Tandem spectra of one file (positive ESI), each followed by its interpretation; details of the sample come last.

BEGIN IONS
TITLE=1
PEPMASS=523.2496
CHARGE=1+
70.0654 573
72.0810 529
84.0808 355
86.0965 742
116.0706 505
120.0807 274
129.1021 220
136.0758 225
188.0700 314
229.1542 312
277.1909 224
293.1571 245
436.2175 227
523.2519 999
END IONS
Low-mass fragments fit 136.0758 C8H10NO+, 120.0807 C8H10N+, 116.0706 C5H10NO2+, 86.0965 C5H12N+, 84.0808 C5H10N+, 72.0810 C4H10N+, 70.0654 C4H8N+. Possible markers: 136.0758 (tyrosine immonium), 120.0807 (phenylalanine immonium), 86.0965 (leucine or isoleucine immonium). Formula candidates: C22H39N2O12+, score 0.47. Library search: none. RT 61 s.

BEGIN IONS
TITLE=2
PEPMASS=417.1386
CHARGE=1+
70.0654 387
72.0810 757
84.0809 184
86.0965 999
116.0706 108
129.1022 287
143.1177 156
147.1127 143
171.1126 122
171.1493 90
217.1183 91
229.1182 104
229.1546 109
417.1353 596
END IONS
Low-mass fragments fit 147.1127 C6H15N2O2+, 116.0706 C5H10NO2+, 86.0965 C5H12N+, 84.0809 C5H10N+, 72.0810 C4H10N+, 70.0654 C4H8N+. Possible markers: 86.0965 (leucine or isoleucine immonium), 84.0809 (lysine or pipecolate immonium), 70.0654 (proline immonium). No formula scored well. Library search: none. RT 62 s.

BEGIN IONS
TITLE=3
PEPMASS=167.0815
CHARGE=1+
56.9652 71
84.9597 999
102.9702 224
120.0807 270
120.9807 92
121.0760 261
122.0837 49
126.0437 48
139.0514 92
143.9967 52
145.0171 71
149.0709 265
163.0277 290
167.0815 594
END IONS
Best ion formula, uncertain: C8H11N2O2+. Much of the strong signal is not assigned to this ion. RT 63 s.

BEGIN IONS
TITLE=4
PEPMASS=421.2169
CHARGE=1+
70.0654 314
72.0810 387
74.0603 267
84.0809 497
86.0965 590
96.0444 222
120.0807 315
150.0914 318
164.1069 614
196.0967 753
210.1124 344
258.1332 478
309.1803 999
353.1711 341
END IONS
Low-mass fragments fit 120.0807 C8H10N+, 86.0965 C5H12N+, 84.0809 C5H10N+, 74.0603 C3H8NO+, 72.0810 C4H10N+, 70.0654 C4H8N+. Possible markers: 120.0807 (phenylalanine immonium), 86.0965 (leucine or isoleucine immonium), 84.0809 (lysine or pipecolate immonium). Formula candidates: C18H33N2O9+, score 0.27. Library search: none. RT 63 s.

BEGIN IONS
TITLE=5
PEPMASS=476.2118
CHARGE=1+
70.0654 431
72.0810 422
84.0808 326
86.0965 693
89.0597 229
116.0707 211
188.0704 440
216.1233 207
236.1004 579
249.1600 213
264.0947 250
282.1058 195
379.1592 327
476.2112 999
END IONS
Ion C20H31N5NaO7+, likely [M+Na]+ of C20H31N5O7; structure open. RT 64 s.
Peaks:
  476.2112 C20H31N5NaO7+ precursor
  236.1004 C9H15N3NaO3+
  188.0704 C11H10NO2+
  116.0707 C5H10NO2+
  89.0597 C4H9O2+
  86.0965 C5H12N+
  84.0808 C5H10N+
  72.0810 C4H10N+
  70.0654 C4H8N+

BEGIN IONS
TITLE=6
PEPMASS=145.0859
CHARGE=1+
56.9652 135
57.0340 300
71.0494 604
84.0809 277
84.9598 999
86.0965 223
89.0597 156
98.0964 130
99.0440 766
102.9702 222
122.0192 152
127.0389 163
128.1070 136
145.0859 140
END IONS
Losses from the precursor: C2H6O to 99.0440. Low-mass fragments fit 89.0597 C4H9O2+, 84.0809 C5H10N+, 71.0494 C4H7O+, 57.0340 C3H5O+. Possible markers: 89.0597 (polyethylene glycol unit), 84.0809 (lysine or pipecolate immonium). No formula scored well. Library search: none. RT 66 s.

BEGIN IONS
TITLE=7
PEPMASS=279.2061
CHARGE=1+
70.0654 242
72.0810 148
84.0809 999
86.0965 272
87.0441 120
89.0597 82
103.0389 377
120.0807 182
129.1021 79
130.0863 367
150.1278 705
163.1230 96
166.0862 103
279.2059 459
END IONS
Best ion formula, uncertain: C16H27N2O2+. RT 68 s.
Peaks:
  279.2059 C16H27N2O2+ precursor
  166.0862 C9H12NO2+
  163.1230 C10H15N2+
  150.1278 C10H16N+
  130.0863 C6H12NO2+
  129.1021 C6H13N2O+
  120.0807 C8H10N+
  87.0441 C4H7O2+
  86.0965 C5H12N+
  84.0809 C5H10N+
  72.0810 C4H10N+
  70.0654 C4H8N+

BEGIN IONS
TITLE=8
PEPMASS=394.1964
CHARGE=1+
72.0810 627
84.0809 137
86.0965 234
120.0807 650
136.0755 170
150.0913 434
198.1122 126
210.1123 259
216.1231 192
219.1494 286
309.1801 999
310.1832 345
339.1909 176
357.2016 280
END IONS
[M+H]+ of C19H27N3O6; a weak lead is Val-Phe-Glu, CC(C)C(N)C(=O)NC(Cc1ccccc1)C(=O)NC(CCC(=O)O)C(=O)O or something close to it. RT 73 s.
Ranked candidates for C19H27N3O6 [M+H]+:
  Val-Phe-Glu, CC(C)C(N)C(=O)NC(Cc1ccccc1)C(=O)NC(CCC(=O)O)C(=O)O, p=0.51
  Phe-Val-Glu, CC(C)C(NC(=O)C(N)Cc1ccccc1)C(=O)NC(CCC(=O)O)C(=O)O, p=0.04
  Val-Glu-Phe, CC(C)C(N)C(=O)NC(CCC(=O)O)C(=O)NC(Cc1ccccc1)C(=O)O, p=0.03
  none of these, p=0.42
Peaks:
  339.1909 C17H27N2O5+ (C2HNO lost)
  309.1801 C16H25N2O4+ (C3H3NO2 lost)
  219.1494 C13H19N2O+
  216.1231 C10H18NO4+
  210.1123 C11H16NO3+
  198.1122 C10H16NO3+
  150.0913 C9H12NO+
  136.0755 C8H10NO+
  120.0807 C8H10N+
  86.0965 C5H12N+
  84.0809 C5H10N+
  72.0810 C4H10N+

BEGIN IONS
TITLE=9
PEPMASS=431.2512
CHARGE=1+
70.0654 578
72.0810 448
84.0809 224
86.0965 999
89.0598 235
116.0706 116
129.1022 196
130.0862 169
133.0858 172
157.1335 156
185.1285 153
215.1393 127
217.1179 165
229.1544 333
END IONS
Best ion formula, uncertain: C19H35N4O7+. RT 76 s.
Peaks:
  229.1544 C11H21N2O3+
  217.1179 C9H17N2O4+
  215.1393 C10H19N2O3+
  185.1285 C9H17N2O2+
  157.1335 C8H17N2O+
  133.0858 C6H13O3+
  130.0862 C6H12NO2+
  129.1022 C6H13N2O+
  116.0706 C5H10NO2+
  89.0598 C4H9O2+
  86.0965 C5H12N+
  84.0809 C5H10N+
  72.0810 C4H10N+
  70.0654 C4H8N+

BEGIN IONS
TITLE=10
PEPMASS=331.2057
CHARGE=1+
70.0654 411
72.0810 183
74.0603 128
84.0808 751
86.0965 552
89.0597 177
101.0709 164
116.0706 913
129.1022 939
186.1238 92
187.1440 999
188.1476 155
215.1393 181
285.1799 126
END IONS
Low-mass fragments fit 116.0706 C5H10NO2+, 101.0709 C4H9N2O+, 89.0597 C4H9O2+, 86.0965 C5H12N+, 84.0808 C5H10N+, 74.0603 C3H8NO+, 72.0810 C4H10N+, 70.0654 C4H8N+. Possible markers: 89.0597 (polyethylene glycol unit), 86.0965 (leucine or isoleucine immonium), 84.0808 (lysine or pipecolate immonium). No formula scored well. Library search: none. RT 78 s.

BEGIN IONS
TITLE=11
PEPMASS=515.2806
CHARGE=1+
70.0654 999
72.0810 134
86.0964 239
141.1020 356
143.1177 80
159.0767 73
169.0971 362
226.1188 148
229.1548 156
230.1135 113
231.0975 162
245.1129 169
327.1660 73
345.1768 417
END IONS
Low-mass fragments fit 86.0964 C5H12N+, 72.0810 C4H10N+, 70.0654 C4H8N+. Possible markers: 86.0964 (leucine or isoleucine immonium), 70.0654 (proline immonium). Formula candidates: C21H43N2O12+, score 0.16. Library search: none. RT 80 s.

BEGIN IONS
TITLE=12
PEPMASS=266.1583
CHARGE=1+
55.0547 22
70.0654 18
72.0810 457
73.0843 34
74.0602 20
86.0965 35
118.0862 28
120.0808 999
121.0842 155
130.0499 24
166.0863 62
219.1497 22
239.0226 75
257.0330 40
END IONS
[M+H]+ of C14H20N2O3; probably Phenylalanylvaline, CC(C)C(NC(=O)C(N)Cc1ccccc1)C(=O)O or a near isomer. The selected precursor is its M+1 isotope peak. RT 85 s.

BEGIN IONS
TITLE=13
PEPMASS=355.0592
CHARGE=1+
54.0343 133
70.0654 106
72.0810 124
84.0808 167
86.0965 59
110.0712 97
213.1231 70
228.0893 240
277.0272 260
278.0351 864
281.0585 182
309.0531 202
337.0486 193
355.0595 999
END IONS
Losses from the precursor: H2O to 337.0486, CH2O2 to 309.0531, C2H2O3 to 281.0585. Formula candidates: C14H15N2O7S+, score 0.83. Top candidate: [M+H]+ of C14H14N2O7S. If C14H15N2O7S+: assigned ions: 337.0486 C14H13N2O6S+, 309.0531 C13H13N2O5S+, 281.0585 C12H13N2O4S+, 277.0272 C12H9N2O4S+, 84.0808 C5H10N+, 72.0810 C4H10N+, 70.0654 C4H8N+, 54.0343 C3H4N+. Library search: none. RT 92 s.

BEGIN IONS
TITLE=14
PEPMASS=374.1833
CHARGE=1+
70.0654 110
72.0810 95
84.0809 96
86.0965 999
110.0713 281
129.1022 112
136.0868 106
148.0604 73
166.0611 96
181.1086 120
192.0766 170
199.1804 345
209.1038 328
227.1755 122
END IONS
Low-mass fragments fit 86.0965 C5H12N+, 84.0809 C5H10N+, 72.0810 C4H10N+, 70.0654 C4H8N+. Possible markers: 86.0965 (leucine or isoleucine immonium). No formula scored well. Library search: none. RT 92 s.

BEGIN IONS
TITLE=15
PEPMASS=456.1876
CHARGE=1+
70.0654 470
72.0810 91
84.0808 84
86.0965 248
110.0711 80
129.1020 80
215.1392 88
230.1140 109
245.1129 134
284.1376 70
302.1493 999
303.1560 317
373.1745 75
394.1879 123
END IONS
Low-mass fragments fit 110.0711 C5H8N3+, 86.0965 C5H12N+, 84.0808 C5H10N+, 72.0810 C4H10N+, 70.0654 C4H8N+. Possible markers: 86.0965 (leucine or isoleucine immonium), 70.0654 (proline immonium). Formula candidates: C22H26N5O6+, score 0.17. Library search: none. RT 97 s.

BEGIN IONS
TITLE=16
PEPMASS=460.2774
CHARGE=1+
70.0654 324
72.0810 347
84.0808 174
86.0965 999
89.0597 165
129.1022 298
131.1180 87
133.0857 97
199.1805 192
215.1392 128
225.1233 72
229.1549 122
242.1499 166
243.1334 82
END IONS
Best ion formula, uncertain: C19H42NO11+. A better scan would help confirm this. RT 98 s.
Peaks:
  133.0857 C6H13O3+
  89.0597 C4H9O2+

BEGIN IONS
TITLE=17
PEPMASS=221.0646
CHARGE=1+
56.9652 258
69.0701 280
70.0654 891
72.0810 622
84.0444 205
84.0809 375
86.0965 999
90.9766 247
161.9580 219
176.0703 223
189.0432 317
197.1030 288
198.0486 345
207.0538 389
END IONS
Low-mass fragments fit 84.0444 C4H6NO+, 70.0654 C4H8N+, 69.0701 C5H9+. Possible markers: 84.0444 (glutamate or glutamine fragment), 70.0654 (proline immonium). No formula scored well. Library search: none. RT 101 s.

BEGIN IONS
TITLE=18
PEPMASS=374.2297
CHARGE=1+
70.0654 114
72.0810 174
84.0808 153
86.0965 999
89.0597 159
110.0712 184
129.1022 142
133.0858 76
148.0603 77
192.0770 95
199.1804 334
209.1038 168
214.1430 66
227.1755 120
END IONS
Ion C17H32N3O6+, likely [M+H]+ of C17H31N3O6; structure open. RT 108 s.
Ranked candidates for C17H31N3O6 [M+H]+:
  Leu-Leu-Glu, CC(C)CC(N)C(=O)NC(CC(C)C)C(=O)NC(CCC(=O)O)C(=O)O, p=0.11
  Ile-Leu-Glu, CCC(C)C(N)C(=O)NC(CC(C)C)C(=O)NC(CCC(=O)O)C(=O)O, p=0.06
  Ile-Ile-Glu, CCC(C)C(N)C(=O)NC(C(=O)NC(CCC(=O)O)C(=O)O)C(C)CC, p=0.04
  none of these, p=0.79
Peaks:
  227.1755 C12H23N2O2+
  214.1430 C11H20NO3+
  209.1038 C11H15NO3+•
  199.1804 C11H23N2O+
  192.0770 C9H10N3O2+
  148.0603 C5H10NO4+
  133.0858 C6H13O3+
  129.1022 C6H13N2O+
  110.0712 C5H8N3+
  89.0597 C4H9O2+
  86.0965 C5H12N+
  84.0808 C5H10N+
  72.0810 C4H10N+
  70.0654 C4H8N+

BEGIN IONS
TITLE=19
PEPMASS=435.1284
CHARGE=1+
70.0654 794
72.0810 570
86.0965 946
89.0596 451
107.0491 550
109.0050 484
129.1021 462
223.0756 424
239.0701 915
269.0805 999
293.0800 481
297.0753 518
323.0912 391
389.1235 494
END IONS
Losses from the precursor: CH2O2 to 389.1235. Low-mass fragments fit 89.0596 C4H9O2+, 86.0965 C5H12N+, 72.0810 C4H10N+, 70.0654 C4H8N+. Possible markers: 89.0596 (polyethylene glycol unit), 86.0965 (leucine or isoleucine immonium), 70.0654 (proline immonium). Formula candidates: C22H19N4O6+, score 0.10. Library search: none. RT 113 s.

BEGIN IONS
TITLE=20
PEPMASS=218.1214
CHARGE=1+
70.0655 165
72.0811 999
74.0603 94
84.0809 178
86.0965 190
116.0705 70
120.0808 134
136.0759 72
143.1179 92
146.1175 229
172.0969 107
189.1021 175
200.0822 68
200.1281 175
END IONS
Low-mass fragments fit 116.0705 C5H10NO2+, 86.0965 C5H12N+, 84.0809 C5H10N+, 74.0603 C3H8NO+, 72.0811 C4H10N+, 70.0655 C4H8N+. Possible markers: 86.0965 (leucine or isoleucine immonium), 84.0809 (lysine or pipecolate immonium), 70.0655 (proline immonium). Formula candidates: C10H20NO2S+, score 0.37. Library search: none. RT 115 s.

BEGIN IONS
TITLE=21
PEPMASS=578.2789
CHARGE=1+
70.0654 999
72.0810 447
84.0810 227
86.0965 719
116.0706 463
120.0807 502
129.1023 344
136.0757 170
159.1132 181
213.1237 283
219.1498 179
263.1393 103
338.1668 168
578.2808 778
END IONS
Low-mass fragments fit 120.0807 C8H10N+, 116.0706 C5H10NO2+, 86.0965 C5H12N+, 84.0810 C5H10N+, 72.0810 C4H10N+, 70.0654 C4H8N+. Possible markers: 120.0807 (phenylalanine immonium), 86.0965 (leucine or isoleucine immonium), 84.0810 (lysine or pipecolate immonium). No formula scored well. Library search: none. RT 115 s.

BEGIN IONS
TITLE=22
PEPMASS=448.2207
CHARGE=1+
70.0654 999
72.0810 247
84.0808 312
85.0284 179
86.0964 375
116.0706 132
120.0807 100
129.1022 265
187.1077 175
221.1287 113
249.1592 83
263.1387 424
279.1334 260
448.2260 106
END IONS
Low-mass fragments fit 120.0807 C8H10N+, 116.0706 C5H10NO2+, 86.0964 C5H12N+, 85.0284 C4H5O2+, 84.0808 C5H10N+, 72.0810 C4H10N+, 70.0654 C4H8N+. Possible markers: 86.0964 (leucine or isoleucine immonium), 84.0808 (lysine or pipecolate immonium), 70.0654 (proline immonium). No formula scored well. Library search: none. RT 117 s.

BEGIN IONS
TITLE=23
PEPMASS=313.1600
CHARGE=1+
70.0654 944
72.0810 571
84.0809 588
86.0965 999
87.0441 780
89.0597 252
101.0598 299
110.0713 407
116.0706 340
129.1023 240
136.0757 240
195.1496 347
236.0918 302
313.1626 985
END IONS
Low-mass fragments fit 116.0706 C5H10NO2+, 89.0597 C4H9O2+, 87.0441 C4H7O2+, 86.0965 C5H12N+, 84.0809 C5H10N+, 72.0810 C4H10N+, 70.0654 C4H8N+. Possible markers: 89.0597 (polyethylene glycol unit), 86.0965 (leucine or isoleucine immonium), 84.0809 (lysine or pipecolate immonium). No formula scored well. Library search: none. RT 119 s.

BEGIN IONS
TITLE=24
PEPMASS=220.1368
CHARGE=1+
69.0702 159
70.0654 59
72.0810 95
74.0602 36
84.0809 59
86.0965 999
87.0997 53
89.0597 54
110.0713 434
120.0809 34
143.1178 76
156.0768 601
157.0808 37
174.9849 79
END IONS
Low-mass fragments fit 89.0597 C4H9O2+, 86.0965 C5H12N+, 84.0809 C5H10N+, 72.0810 C4H10N+, 70.0654 C4H8N+, 69.0702 C5H9+. Possible markers: 86.0965 (leucine or isoleucine immonium). No formula scored well. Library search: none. RT 123 s.

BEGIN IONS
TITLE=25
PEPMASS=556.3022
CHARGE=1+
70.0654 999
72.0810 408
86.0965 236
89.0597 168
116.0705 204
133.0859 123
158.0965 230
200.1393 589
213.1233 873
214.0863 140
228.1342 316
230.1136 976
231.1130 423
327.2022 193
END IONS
Low-mass fragments fit 158.0965 C11H12N+, 116.0705 C5H10NO2+, 89.0597 C4H9O2+, 86.0965 C5H12N+, 72.0810 C4H10N+, 70.0654 C4H8N+. Possible markers: 89.0597 (polyethylene glycol unit), 86.0965 (leucine or isoleucine immonium), 70.0654 (proline immonium). No formula scored well. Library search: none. RT 126 s.

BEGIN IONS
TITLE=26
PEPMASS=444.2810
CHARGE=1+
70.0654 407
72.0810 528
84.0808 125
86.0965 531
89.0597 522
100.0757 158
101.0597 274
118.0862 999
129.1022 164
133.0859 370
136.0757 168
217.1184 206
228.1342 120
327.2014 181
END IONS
Best ion formula, uncertain: C20H38N5O6+. RT 127 s.
Peaks:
  327.2014 C15H27N4O4+
  228.1342 C10H18N3O3+
  217.1184 C9H17N2O4+
  136.0757 C8H10NO+
  133.0859 C6H13O3+
  129.1022 C6H13N2O+
  118.0862 C5H12NO2+
  101.0597 C5H9O2+
  100.0757 C5H10NO+
  89.0597 C4H9O2+
  86.0965 C5H12N+
  84.0808 C5H10N+
  72.0810 C4H10N+
  70.0654 C4H8N+

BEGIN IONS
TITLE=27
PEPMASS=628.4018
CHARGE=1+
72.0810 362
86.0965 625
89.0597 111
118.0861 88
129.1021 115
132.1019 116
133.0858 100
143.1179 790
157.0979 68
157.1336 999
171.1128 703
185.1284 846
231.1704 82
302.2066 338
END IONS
Best ion formula, uncertain: C29H54N7O8+. RT 128 s.
Peaks:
  302.2066 C14H28N3O4+
  231.1704 C11H23N2O3+
  185.1284 C9H17N2O2+
  171.1128 C8H15N2O2+
  157.1336 C8H17N2O+
  157.0979 C7H13N2O2+
  143.1179 C7H15N2O+
  132.1019 C6H14NO2+
  129.1021 C6H13N2O+
  118.0861 C5H12NO2+
  86.0965 C5H12N+
  72.0810 C4H10N+

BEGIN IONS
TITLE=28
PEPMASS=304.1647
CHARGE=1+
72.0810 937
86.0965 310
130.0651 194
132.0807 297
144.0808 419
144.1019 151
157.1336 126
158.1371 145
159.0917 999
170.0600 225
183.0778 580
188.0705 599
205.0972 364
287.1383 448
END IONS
[M+H]+ of C16H21N3O3; probably Val-trp, CC(C)C(N)C(=O)NC(Cc1c[nH]c2ccccc12)C(=O)O or a near isomer. Likely class: Carboxylic acids and derivatives. RT 128 s.
Ranked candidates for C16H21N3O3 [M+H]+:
  Val-trp, CC(C)C(N)C(=O)NC(Cc1c[nH]c2ccccc12)C(=O)O, p=0.73
  tryptophylvaline, CC(C)C(NC(=O)C(N)Cc1c[nH]c2ccccc12)C(=O)O, p=0.04
  2-(2-aminopentanoylamino)-3-(1H-indol-3-yl)propanoic acid, CCCC(N)C(=O)NC(Cc1c[nH]c2ccccc12)C(=O)O, p=0.03
  none of these, p=0.20
Peaks:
  287.1383 C16H19N2O3+ (NH3 lost)
  205.0972 C11H13N2O2+ (C5H9NO lost)
  188.0705 C11H10NO2+
  170.0600 C11H8NO+
  159.0917 C10H11N2+
  157.1336 C8H17N2O+
  144.1019 C7H14NO2+
  144.0808 C10H10N+
  132.0807 C9H10N+
  130.0651 C9H8N+
  86.0965 C5H12N+
  72.0810 C4H10N+

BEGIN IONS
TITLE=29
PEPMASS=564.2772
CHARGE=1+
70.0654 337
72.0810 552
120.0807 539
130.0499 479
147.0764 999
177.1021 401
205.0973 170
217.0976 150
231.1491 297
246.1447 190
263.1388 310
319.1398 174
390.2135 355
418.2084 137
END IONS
Low-mass fragments fit 147.0764 C5H11N2O3+, 130.0499 C5H8NO3+, 120.0807 C8H10N+, 72.0810 C4H10N+, 70.0654 C4H8N+. Possible markers: 120.0807 (phenylalanine immonium), 70.0654 (proline immonium). Formula candidates: C24H42N3O12+, score 0.09. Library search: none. RT 132 s.

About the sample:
Species: Homo sapiens
Mass spectrometer: Q Exactive
Study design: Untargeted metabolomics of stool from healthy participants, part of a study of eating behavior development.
Run details: extract: ethanol-water (9:1); method: C18 RP-UHPLC, Q Exactive, positive mode; clinical group: healthy; material: stool
Study: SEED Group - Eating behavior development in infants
